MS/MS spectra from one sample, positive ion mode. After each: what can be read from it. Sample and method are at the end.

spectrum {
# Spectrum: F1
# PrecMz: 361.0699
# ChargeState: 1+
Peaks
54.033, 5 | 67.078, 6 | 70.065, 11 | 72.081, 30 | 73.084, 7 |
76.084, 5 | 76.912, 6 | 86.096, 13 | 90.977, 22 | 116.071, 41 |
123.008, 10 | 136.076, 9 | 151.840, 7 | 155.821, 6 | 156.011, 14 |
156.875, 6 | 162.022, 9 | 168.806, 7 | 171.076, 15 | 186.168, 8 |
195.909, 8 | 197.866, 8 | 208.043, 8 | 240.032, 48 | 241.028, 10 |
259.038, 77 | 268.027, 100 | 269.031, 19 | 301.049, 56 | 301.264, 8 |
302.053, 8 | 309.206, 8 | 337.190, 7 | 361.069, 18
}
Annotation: Ion C13H17N2O8S+, likely [M+H]+ of C13H16N2O8S; structure open. RT 98 s.
Annotated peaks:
- 70.065: C4H8N+
- 72.081: C4H10N+
- 86.096: C5H12N+
- 116.071: C5H10NO2+
- 136.076: C8H10NO+
- 156.011: C6H6NO2S+
- 162.022: C5H8NO3S+
- 171.076: C7H11N2O3+
- 208.043: C10H10NO2S+
- 240.032: C10H10NO4S+
- 241.028: C9H9N2O4S+
- 259.038: C9H11N2O5S+
- 268.027: C11H10NO5S+
- 301.049: C11H13N2O6S+
- 361.069: precursor

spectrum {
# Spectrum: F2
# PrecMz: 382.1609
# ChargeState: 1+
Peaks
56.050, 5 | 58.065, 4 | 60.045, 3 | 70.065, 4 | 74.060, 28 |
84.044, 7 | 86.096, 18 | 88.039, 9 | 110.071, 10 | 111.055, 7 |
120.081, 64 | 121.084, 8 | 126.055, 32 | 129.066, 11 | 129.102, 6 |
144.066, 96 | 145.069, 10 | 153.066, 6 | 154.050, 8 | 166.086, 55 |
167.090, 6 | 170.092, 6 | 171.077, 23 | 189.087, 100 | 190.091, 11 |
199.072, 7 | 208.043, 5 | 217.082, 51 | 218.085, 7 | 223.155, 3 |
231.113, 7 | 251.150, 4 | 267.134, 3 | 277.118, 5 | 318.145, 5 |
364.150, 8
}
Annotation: [M+H]+ of C17H23N3O7; probably Ser-Glu-Phe, NC(CO)C(=O)NC(CCC(=O)O)C(=O)NC(Cc1ccccc1)C(=O)O or a near isomer. RT 100 s.
Annotated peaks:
- 56.050: C3H6N+
- 70.065: C4H8N+
- 74.060: C3H8NO+
- 84.044: C4H6NO+
- 86.096: C5H12N+
- 88.039: C3H6NO2+
- 110.071: C5H8N3+
- 111.055: C5H7N2O+
- 120.081: C8H10N+
- 126.055: C6H8NO2+
- 129.066: C5H9N2O2+
- 129.102: C6H13N2O+
- 144.066: C6H10NO3+
- 153.066: C7H9N2O2+
- 154.050: C7H8NO3+
- 166.086: C9H12NO2+
- 170.092: C7H12N3O2+
- 171.077: C7H11N2O3+
- 189.087: C7H13N2O4+
- 199.072: C8H11N2O4+
- 217.082: C8H13N2O5+
- 231.113: C13H15N2O2+
- 277.118: C14H17N2O4+
- 318.145: C16H20N3O4+
- 364.150: C17H22N3O6+
Ranked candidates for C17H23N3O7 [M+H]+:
- Ser-Glu-Phe, NC(CO)C(=O)NC(CCC(=O)O)C(=O)NC(Cc1ccccc1)C(=O)O 0.71
- none of these 0.29

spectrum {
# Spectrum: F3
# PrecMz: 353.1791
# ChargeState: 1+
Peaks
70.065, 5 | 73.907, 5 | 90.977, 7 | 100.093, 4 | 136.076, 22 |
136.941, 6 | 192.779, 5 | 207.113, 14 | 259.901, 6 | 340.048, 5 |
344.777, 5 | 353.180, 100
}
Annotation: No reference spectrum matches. No formula scored well. By mass alone: 136.076 C8H10NO+, 70.065 C4H8N+. RT 105 s.

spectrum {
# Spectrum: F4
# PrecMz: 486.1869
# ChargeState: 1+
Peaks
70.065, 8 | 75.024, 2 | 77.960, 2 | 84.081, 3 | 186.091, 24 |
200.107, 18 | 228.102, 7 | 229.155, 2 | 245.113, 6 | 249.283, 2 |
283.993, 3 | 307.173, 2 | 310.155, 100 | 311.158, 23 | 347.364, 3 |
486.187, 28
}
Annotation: Tentatively Cc1nccn1CC1CCc2c(c3cccc(OC4OC(C(=O)O)C(O)C(O)C4O)c3n2C)C1=O or a related isomer (C24H27N3O8, [M+H]+). Class: Indoles and derivatives. RT 110 s.
Annotated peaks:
- 70.065: C4H8N+
- 186.091: C12H12NO+
- 200.107: C13H14NO+
- 228.102: C14H14NO2+
- 245.113: C10H17N2O5+
- 310.155: C18H20N3O2+
- 486.187: precursor
Ranked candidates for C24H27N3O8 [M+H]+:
- Cc1nccn1CC1CCc2c(c3cccc(OC4OC(C(=O)O)C(O)C(O)C4O)c3n2C)C1=O 0.59
- none of these 0.41

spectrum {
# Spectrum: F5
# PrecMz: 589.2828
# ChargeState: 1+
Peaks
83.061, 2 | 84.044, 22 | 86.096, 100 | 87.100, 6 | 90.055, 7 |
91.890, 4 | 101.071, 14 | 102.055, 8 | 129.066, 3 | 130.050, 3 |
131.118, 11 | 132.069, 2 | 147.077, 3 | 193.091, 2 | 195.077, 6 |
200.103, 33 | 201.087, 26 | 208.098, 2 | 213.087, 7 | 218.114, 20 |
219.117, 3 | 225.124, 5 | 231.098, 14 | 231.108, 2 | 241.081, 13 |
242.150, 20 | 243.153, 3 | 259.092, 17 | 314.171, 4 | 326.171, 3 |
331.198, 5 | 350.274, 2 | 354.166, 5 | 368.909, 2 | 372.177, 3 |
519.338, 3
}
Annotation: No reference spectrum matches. Ranked ion formulas (unconfirmed): C24H41N6O11+ (93% of fragment height). By mass alone: 131.118 C6H15N2O+, 102.055 C4H8NO2+, 101.071 C4H9N2O+, 90.055 C3H8NO2+, 86.096 C5H12N+, 84.044 C4H6NO+. RT 113 s.

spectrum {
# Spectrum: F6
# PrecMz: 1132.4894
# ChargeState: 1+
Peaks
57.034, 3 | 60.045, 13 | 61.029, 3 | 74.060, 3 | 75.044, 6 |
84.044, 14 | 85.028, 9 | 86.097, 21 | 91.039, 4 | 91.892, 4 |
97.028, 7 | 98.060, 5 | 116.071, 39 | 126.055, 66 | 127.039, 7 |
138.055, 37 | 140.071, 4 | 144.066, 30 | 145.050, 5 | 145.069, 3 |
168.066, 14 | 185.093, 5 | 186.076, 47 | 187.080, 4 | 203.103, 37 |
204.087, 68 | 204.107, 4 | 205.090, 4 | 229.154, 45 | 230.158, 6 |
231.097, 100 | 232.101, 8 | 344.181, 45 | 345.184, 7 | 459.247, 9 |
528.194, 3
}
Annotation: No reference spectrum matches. No formula scored well. By mass alone: 168.066 C8H10NO3+, 145.050 C6H9O4+, 144.066 C6H10NO3+, 138.055 C7H8NO2+, 127.039 C6H7O3+, 126.055 C6H8NO2+, 116.071 C5H10NO2+, 98.060 C5H8NO+, 97.028 C5H5O2+, 86.097 C5H12N+, 85.028 C4H5O2+, 84.044 C4H6NO+, 75.044 C3H7O2+, 60.045 C2H6NO+. RT 115 s.

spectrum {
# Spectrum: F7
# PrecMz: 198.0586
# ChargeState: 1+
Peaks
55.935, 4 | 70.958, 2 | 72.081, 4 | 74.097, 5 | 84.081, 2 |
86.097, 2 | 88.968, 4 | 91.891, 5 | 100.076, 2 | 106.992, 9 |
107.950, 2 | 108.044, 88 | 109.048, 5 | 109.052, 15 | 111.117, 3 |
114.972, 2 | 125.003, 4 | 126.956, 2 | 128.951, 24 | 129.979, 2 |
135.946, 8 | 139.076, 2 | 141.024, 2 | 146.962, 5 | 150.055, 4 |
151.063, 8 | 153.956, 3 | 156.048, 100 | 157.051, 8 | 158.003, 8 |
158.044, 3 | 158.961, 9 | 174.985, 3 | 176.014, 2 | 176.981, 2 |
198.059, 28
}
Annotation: Ion formula probably C9H12NO2S+. RT 118 s.
Annotated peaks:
- 88.968: C2HO2S+
- 108.044: C6H6NO+
- 109.052: C6H7NO+•
- 156.048: C7H10NOS+
- 198.059: precursor

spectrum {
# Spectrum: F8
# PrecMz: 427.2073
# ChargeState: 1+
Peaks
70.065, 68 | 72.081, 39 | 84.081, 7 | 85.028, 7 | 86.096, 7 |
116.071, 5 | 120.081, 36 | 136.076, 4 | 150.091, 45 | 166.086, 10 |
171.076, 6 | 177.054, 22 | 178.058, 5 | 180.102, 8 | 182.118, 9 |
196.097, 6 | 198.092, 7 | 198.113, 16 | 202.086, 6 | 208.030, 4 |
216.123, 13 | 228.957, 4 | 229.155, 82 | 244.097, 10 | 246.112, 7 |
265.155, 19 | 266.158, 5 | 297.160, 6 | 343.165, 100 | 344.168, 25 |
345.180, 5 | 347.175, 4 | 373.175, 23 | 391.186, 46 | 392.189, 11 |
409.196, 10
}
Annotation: Ion formula probably C20H31N2O8+. RT 119 s.
Annotated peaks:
- 70.065: C4H8N+
- 72.081: C4H10N+
- 84.081: C5H10N+
- 85.028: C4H5O2+
- 86.096: C5H12N+
- 116.071: C5H10NO2+
- 120.081: C8H10N+
- 136.076: C8H10NO+
- 150.091: C9H12NO+
- 166.086: C9H12NO2+
- 171.076: C7H11N2O3+
- 177.054: C10H9O3+
- 180.102: C10H14NO2+
- 182.118: C10H16NO2+
- 196.097: C10H14NO3+
- 198.092: C13H12NO+
- 198.113: C10H16NO3+
- 202.086: C12H12NO2+
- 216.123: C10H18NO4+
- 229.155: C11H21N2O3+
- 246.112: C14H16NO3+
- 265.155: C14H21N2O3+
- 297.160: C18H21N2O2+
- 343.165: C19H23N2O4+
- 345.180: C19H25N2O4+
- 391.186: C20H27N2O6+
- 409.196: C20H29N2O7+

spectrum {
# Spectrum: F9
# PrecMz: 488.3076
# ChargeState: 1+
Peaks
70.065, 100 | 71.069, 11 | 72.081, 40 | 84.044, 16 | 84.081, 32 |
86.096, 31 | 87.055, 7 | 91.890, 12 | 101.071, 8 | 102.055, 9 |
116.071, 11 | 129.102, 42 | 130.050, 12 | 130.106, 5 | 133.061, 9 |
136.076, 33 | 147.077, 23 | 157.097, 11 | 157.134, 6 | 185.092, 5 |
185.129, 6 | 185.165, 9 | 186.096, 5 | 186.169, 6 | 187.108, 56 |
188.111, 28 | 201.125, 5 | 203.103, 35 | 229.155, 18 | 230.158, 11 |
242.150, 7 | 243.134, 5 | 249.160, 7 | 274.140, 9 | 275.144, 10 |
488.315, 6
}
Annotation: Ion C22H42N5O7+, likely [M+H]+ of C22H41N5O7; structure open. This scan alone may not settle the call. RT 120 s.
Annotated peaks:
- 70.065: C4H8N+
- 72.081: C4H10N+
- 84.044: C4H6NO+
- 84.081: C5H10N+
- 86.096: C5H12N+
- 87.055: C3H7N2O+
- 101.071: C4H9N2O+
- 102.055: C4H8NO2+
- 116.071: C5H10NO2+
- 129.102: C6H13N2O+
- 130.050: C5H8NO3+
- 133.061: C4H9N2O3+
- 136.076: C8H10NO+
- 147.077: C5H11N2O3+
- 157.097: C7H13N2O2+
- 157.134: C8H17N2O+
- 185.092: C8H13N2O3+
- 185.129: C9H17N2O2+
- 185.165: C10H21N2O+
- 187.108: C8H15N2O3+
- 203.103: C8H15N2O4+
- 229.155: C11H21N2O3+
- 242.150: C11H20N3O3+
- 243.134: C11H19N2O4+
- 249.160: C14H21N2O2+
- 274.140: C11H20N3O5+

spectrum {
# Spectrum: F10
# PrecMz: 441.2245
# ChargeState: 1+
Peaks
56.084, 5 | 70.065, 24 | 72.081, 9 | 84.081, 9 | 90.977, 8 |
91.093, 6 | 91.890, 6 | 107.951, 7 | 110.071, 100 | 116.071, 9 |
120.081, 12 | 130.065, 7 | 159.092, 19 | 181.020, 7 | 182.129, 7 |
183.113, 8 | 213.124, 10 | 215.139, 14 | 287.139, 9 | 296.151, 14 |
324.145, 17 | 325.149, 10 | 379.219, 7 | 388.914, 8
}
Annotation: Tentatively CC(C)C(NC(=O)C(Cc1c[nH]c2ccccc12)NC(=O)C(N)Cc1cnc[nH]1)C(=O)O or a related isomer (C22H28N6O4, [M+H]+). Class: Carboxylic acids and derivatives. RT 122 s.
Annotated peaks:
- 70.065: C4H8N+
- 72.081: C4H10N+
- 84.081: C5H10N+
- 110.071: C5H8N3+
- 116.071: C5H10NO2+
- 120.081: C8H10N+
- 130.065: C9H8N+
- 159.092: C10H11N2+
- 182.129: C9H16N3O+
- 183.113: C9H15N2O2+
- 213.124: C10H17N2O3+
- 215.139: C10H19N2O3+
- 287.139: C16H19N2O3+
- 296.151: C16H18N5O+
- 324.145: C17H18N5O2+
Ranked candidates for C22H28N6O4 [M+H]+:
- CC(C)C(NC(=O)C(Cc1c[nH]c2ccccc12)NC(=O)C(N)Cc1cnc[nH]1)C(=O)O 0.54
- CC(C)C(NC(=O)C(Cc1cnc[nH]1)NC(=O)C(N)Cc1c[nH]c2ccccc12)C(=O)O 0.05
- none of these 0.41

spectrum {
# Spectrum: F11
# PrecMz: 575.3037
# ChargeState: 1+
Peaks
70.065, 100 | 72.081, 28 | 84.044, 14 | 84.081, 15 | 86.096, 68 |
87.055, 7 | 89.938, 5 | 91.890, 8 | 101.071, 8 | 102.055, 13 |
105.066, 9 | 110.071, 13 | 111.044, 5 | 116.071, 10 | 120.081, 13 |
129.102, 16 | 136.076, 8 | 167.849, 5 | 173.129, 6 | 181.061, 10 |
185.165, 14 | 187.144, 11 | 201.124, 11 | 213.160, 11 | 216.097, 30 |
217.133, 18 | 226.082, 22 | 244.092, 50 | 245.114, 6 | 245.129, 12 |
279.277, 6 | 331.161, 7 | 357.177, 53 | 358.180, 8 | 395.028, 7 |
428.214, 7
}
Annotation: Ion C24H43N6O10+, likely [M+H]+ of C24H42N6O10; structure open. RT 129 s.
Annotated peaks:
- 70.065: C4H8N+
- 72.081: C4H10N+
- 84.044: C4H6NO+
- 84.081: C5H10N+
- 86.096: C5H12N+
- 87.055: C3H7N2O+
- 101.071: C4H9N2O+
- 102.055: C4H8NO2+
- 105.066: C3H9N2O2+
- 110.071: C5H8N3+
- 111.044: C6H7O2+
- 116.071: C5H10NO2+
- 120.081: C8H10N+
- 129.102: C6H13N2O+
- 136.076: C8H10NO+
- 173.129: C8H17N2O2+
- 181.061: C8H9N2O3+
- 185.165: C10H21N2O+
- 187.144: C9H19N2O2+
- 201.124: C9H17N2O3+
- 213.160: C11H21N2O2+
- 216.097: C8H14N3O4+
- 217.133: C13H17N2O+
- 226.082: C9H12N3O4+
- 244.092: C9H14N3O5+
- 245.129: C14H17N2O2+
- 428.214: C18H30N5O7+

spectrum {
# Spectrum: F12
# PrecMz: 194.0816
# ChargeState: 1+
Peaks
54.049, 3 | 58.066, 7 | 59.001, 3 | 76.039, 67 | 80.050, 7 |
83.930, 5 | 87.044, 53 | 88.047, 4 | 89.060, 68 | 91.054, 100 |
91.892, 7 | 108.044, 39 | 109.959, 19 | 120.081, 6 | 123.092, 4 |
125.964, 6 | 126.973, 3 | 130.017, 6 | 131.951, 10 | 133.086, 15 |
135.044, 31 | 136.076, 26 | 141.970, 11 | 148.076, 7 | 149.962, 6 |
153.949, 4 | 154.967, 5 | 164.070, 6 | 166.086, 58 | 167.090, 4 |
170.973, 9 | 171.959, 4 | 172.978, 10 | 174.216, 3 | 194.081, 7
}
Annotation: Ion C10H12NO3+, likely [M+H]+ of C10H11NO3; structure open. RT 136 s.
Annotated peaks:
- 58.066: C3H8N+
- 76.039: C2H6NO2+
- 80.050: C5H6N+
- 87.044: C4H7O2+
- 89.060: C4H9O2+
- 91.054: C7H7+
- 108.044: C6H6NO+
- 120.081: C8H10N+
- 135.044: C8H7O2+
- 136.076: C8H10NO+
- 148.076: C9H10NO+
- 164.070: C9H10NO2+
- 166.086: C9H12NO2+
- 194.081: precursor
Ranked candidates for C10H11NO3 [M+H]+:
- Phenylacetylglycine, O=C(O)CNC(=O)Cc1ccccc1 0.26
- none of these 0.74

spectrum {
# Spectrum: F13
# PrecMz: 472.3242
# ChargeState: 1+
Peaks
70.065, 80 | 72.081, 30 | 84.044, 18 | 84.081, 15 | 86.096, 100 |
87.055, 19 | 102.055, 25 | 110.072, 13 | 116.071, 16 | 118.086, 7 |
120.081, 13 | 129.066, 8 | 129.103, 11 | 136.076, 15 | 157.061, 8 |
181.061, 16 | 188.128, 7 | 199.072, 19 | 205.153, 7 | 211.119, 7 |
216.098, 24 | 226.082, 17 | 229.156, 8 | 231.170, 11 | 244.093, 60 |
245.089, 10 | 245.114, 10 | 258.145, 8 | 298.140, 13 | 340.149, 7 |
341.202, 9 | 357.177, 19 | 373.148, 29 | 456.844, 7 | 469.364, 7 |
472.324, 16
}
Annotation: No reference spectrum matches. No formula scored well. By mass alone: 157.061 C6H9N2O3+, 136.076 C8H10NO+, 129.103 C6H13N2O+, 129.066 C5H9N2O2+, 120.081 C8H10N+, 118.086 C5H12NO2+, 116.071 C5H10NO2+, 110.072 C5H8N3+, 102.055 C4H8NO2+, 87.055 C3H7N2O+, 86.096 C5H12N+, 84.081 C5H10N+, 84.044 C4H6NO+, 72.081 C4H10N+, 70.065 C4H8N+. RT 136 s.

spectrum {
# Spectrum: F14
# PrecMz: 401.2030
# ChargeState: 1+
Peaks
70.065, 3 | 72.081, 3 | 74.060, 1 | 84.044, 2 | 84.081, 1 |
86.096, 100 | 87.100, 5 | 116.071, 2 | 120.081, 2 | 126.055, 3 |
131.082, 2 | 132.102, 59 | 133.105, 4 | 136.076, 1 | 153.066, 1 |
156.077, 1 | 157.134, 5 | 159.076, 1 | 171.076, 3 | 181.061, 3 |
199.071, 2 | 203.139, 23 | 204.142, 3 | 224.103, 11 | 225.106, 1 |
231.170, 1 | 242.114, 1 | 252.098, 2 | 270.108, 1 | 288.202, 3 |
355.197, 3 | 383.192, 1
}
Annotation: Ion formula probably C17H29N4O7+. RT 137 s.
Annotated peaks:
- 86.096: C5H12N+
- 132.102: C6H14NO2+
- 157.134: C8H17N2O+
- 203.139: C9H19N2O3+
- 224.103: C10H14N3O3+

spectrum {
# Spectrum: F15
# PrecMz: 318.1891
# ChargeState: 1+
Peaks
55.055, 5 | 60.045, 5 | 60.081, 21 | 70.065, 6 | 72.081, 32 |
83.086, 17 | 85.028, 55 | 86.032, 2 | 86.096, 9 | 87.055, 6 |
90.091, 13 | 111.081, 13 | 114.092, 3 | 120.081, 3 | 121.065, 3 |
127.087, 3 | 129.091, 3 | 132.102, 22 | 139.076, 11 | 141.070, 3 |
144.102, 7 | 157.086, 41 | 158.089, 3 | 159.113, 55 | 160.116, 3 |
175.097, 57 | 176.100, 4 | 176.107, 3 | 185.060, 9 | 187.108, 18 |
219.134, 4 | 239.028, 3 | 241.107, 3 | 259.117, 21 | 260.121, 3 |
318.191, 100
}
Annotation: Ion C15H28NO6+, likely [M+H]+ of C15H27NO6; structure open. RT 139 s.
Annotated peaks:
- 55.055: C4H7+
- 60.045: C2H6NO+
- 60.081: C3H10N+
- 70.065: C4H8N+
- 72.081: C4H10N+
- 83.086: C6H11+
- 85.028: C4H5O2+
- 86.096: C5H12N+
- 90.091: C4H12NO+
- 111.081: C7H11O+
- 114.092: C6H12NO+
- 120.081: C8H10N+
- 121.065: C8H9O+
- 129.091: C7H13O2+
- 132.102: C6H14NO2+
- 139.076: C8H11O2+
- 141.070: C11H9+
- 144.102: C7H14NO2+
- 157.086: C8H13O3+
- 175.097: C8H15O4+
- 241.107: C12H17O5+
- 259.117: C12H19O6+
- 318.191: precursor

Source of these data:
Source: Homo sapiens
Instrument: Q Exactive
Preparation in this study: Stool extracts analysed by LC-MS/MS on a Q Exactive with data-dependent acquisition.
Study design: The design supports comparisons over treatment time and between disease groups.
Time: week 0
Clinical group: Crohn's disease
Material: feces
Title: Untargeted Metabolomics Samples UCSD
Keywords: untargeted metabolomics, LCMS
MassIVE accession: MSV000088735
